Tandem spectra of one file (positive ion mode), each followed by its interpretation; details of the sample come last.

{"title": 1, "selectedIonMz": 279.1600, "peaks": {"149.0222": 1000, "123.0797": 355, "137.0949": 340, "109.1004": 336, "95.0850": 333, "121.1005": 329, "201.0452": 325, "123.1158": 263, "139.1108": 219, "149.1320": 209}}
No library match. Tentative formulas, best first: C13H27O4S+ 0.50. Small ions: 149.1320 C11H17+, 123.1158 C9H15+, 121.1005 C9H13+, 109.1004 C8H13+, 95.0850 C7H11+. Retention time: 78.3 min.

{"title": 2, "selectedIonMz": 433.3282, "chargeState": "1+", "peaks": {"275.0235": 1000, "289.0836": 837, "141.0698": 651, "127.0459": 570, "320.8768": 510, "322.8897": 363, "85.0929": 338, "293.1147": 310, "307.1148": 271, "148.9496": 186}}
Tentative composition C27H45O4+. Much of the strong signal is not assigned to this ion. Retention time: 78.6 min.

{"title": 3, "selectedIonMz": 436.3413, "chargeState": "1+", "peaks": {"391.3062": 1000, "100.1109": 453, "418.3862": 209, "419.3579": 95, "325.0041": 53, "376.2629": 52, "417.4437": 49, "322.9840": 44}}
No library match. Tentative formulas, best first: C26H46NO4+ 0.11. Small ions: 100.1109 C6H14N+. Retention time: 79.4 min.

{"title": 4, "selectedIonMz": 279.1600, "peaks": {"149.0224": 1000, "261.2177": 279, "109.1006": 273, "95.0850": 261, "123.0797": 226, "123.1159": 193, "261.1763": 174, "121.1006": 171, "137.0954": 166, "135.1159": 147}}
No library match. Tentative formulas, best first: C13H27O4S+ 0.27. Small ions: 137.0954 C9H13O+, 135.1159 C10H15+, 123.1159 C9H15+, 121.1006 C9H13+, 109.1006 C8H13+, 95.0850 C7H11+. Retention time: 79.6 min.

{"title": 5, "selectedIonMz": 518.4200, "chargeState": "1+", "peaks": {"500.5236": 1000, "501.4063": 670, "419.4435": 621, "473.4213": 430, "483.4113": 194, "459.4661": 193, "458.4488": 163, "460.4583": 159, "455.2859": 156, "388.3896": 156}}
Tentative composition C32H56NO4+. A better scan would help confirm this. Retention time: 80.5 min.

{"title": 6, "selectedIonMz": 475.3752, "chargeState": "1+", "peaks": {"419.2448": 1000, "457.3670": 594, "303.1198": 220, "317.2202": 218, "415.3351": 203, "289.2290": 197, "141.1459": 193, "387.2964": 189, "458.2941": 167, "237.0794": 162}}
Tentative composition C30H51O4+. Much of the strong signal is not assigned to this ion. Retention time: 81.3 min.

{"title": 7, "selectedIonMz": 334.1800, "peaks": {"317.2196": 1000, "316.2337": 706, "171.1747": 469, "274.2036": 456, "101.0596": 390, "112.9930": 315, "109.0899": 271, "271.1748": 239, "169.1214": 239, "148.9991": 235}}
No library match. No formula scored well. Small ions: 101.0596 C5H9O2+. Retention time: 83.5 min.

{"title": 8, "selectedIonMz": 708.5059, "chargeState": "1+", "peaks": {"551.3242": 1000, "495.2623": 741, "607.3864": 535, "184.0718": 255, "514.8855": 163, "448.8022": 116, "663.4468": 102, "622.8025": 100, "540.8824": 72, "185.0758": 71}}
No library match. Tentative formulas, best first: C44H71NO4P+ 0.09. Losses from the precursor: C2H7N to 663.4468. Retention time: 84.1 min.

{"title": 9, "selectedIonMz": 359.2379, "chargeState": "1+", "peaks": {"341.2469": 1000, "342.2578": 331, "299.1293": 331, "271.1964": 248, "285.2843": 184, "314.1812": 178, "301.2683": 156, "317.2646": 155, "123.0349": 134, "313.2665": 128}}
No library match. No formula scored well. Losses from the precursor: C2H7N to 314.1812. Retention time: 84.3 min.

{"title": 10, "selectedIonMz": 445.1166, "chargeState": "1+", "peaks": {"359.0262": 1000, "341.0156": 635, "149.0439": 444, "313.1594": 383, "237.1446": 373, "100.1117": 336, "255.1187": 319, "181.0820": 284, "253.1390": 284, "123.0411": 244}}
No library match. No formula scored well. Small ions: 100.1117 C6H14N+. Retention time: 84.5 min.

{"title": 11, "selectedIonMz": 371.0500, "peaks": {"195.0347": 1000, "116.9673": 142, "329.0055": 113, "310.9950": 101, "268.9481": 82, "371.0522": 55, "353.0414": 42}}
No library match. Tentative formulas, best first: C15H16FN2O4S2+ 0.36. Retention time: 84.8 min.

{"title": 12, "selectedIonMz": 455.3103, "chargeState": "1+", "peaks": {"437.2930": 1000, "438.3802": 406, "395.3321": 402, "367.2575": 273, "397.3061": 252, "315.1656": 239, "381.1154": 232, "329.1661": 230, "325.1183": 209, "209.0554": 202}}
Tentative composition C27H44NaO4+. A better scan would help confirm this. Retention time: 86.3 min.

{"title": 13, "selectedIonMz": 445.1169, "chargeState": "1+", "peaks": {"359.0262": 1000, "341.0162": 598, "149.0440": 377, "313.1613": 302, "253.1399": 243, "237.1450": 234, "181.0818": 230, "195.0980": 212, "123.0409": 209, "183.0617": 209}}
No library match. No formula scored well. Retention time: 86.5 min.

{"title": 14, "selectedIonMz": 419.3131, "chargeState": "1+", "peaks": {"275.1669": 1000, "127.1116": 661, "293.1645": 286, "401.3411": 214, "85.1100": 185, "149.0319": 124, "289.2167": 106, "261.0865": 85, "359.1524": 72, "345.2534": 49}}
Tentative composition C26H43O4+. Much of the strong signal is not assigned to this ion. Retention time: 90.0 min.

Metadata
Source: Mus musculus
MS platform: LTQ Orbitrap Velos
Study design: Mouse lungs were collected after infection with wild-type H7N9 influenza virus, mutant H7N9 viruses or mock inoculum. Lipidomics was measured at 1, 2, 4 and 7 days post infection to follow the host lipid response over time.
Time: 7 days
Method: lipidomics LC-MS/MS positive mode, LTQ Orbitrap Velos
Material: lung
Title: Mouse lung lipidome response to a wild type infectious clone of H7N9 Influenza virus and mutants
Keywords: omics, lipidomics, H7N9
